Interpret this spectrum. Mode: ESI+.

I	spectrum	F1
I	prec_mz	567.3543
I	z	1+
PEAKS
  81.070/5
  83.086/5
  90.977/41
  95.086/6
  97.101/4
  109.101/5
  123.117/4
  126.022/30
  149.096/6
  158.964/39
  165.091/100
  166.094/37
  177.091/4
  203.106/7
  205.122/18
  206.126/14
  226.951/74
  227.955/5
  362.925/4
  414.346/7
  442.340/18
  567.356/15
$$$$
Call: Best ion formula, uncertain: C31H52NO6S+. What was isolated is the M+1 isotope of that ion. Eluted at 9.8 min.

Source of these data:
Organism or sample type: Mus musculus
Instrument: Q Exactive
Sample: treatment: iron-deficient diet; material: feces; time: day 33; extract: methanol-water (4:1); method: C18 reverse phase, ESI positive, Q Exactive, microflow; health: healthy; diet phase: returned to normal diet
Dataset: 09182020 Mouse diet study microflow
Accession: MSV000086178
